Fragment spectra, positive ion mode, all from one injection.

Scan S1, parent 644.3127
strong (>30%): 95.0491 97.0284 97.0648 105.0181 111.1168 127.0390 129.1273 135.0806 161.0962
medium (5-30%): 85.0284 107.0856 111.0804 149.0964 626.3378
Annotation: Ion formula probably C27H50NO16+. Retention time: 3.4 min.
Peak assignments: 85.0284: C4H5O2+ | 95.0491: C6H7O+ | 97.0284: C5H5O2+ | 97.0648: C6H9O+ | 105.0181: C3H5O4+ | 107.0856: C8H11+ | 111.0804: C7H11O+ | 111.1168: C8H15+ | 127.0390: C6H7O3+ | 129.1273: C8H17O+ | 135.0806: C9H11O+ | 149.0964: C10H13O+ | 161.0962: C11H13O+

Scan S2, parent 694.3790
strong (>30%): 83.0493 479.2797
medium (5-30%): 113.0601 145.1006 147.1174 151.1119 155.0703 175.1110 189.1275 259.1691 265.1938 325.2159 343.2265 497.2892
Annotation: By mass alone: 155.0703 C8H11O3+, 151.1119 C10H15O+, 147.1174 C11H15+, 113.0601 C6H9O2+, 83.0493 C5H7O+. Formula: undetermined. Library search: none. Retention time: 3.8 min.

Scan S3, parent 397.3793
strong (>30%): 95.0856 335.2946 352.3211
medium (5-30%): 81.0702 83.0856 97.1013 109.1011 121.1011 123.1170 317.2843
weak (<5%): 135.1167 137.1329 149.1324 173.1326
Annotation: Mass differences fit C2H7N to 352.3211. By mass alone: 123.1170 C9H15+, 121.1011 C9H13+, 109.1011 C8H13+, 97.1013 C7H13+, 95.0856 C7H11+, 83.0856 C6H11+, 81.0702 C6H9+. Ranked ion formulas (unconfirmed): C24H49N2O2+ 0.17. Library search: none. Retention time: 5.6 min.

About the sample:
Source: Cucumis melo and Bacillus subtilis
MS platform: Q Exactive
Preparation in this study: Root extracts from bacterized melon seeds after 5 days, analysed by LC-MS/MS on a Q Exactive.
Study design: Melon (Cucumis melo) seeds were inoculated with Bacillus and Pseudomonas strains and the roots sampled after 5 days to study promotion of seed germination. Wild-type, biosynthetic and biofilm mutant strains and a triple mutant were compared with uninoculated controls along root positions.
Run details: time: 5 days; setting: root position: mitad; material: seed root; strain: FZB42
Project: Bacterized roots 3
Tags: bacterial interactions
